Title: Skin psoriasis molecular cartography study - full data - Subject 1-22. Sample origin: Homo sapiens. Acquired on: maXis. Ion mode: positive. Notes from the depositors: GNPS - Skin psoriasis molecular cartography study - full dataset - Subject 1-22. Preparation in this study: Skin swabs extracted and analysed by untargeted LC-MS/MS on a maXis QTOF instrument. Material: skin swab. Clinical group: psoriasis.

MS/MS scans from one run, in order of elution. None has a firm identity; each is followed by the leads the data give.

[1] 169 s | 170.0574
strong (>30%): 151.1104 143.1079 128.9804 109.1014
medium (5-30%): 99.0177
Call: No confident match or formula.

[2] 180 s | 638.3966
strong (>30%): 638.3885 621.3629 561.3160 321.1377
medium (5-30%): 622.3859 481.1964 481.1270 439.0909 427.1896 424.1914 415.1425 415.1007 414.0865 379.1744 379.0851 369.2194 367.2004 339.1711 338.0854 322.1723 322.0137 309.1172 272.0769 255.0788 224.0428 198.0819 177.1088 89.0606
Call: Fragments with one fitting formula: 89.0606 C4H9O2+. Often a marker: 89.0606 (polyethylene glycol unit); isomers are possible.

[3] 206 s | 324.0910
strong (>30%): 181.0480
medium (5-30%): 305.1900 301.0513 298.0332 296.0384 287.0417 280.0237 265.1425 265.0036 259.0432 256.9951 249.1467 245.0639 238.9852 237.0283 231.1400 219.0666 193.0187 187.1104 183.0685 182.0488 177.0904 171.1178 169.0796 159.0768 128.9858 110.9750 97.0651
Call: Formula candidates: C15H18NO5S+ (score 0.09, explains 46%). Fragments with one fitting formula: 171.1178 C13H15+.

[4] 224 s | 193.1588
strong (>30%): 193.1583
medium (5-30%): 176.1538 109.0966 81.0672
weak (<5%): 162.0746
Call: Ion C13H21O+, likely [M+H]+ of C13H20O; structure open.

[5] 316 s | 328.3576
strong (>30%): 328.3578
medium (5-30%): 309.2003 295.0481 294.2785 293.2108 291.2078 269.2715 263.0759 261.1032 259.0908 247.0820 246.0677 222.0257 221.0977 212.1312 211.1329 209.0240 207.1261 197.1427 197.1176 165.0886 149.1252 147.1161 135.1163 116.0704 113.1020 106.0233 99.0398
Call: Fragments with one fitting formula: 116.0704 C5H10NO2+.

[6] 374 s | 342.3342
strong (>30%): 324.3268 [C21H42NO+ loss of H2O]
medium (5-30%): 335.3868 325.3413 325.2779 324.2518 306.3155 [C21H40N+ loss of 2 H2O] 301.1465 268.1365 246.0747 237.0631 231.0797 99.0819
Call: Ion formula C21H44NO2+; adduct and structure open. This scan alone may not settle the call.

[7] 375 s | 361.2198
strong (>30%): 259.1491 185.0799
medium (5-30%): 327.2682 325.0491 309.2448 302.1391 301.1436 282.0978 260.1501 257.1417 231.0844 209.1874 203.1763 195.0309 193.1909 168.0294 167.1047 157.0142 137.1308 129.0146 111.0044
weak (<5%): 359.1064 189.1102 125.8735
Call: Likely Tributyl citrate, CCCCOC(=O)CC(O)(CC(=O)OCCCC)C(=O)OCCCC or a close isomer (C18H32O7, [M+H]+). Some main peaks are unassigned, so the spectrum may be mixed.
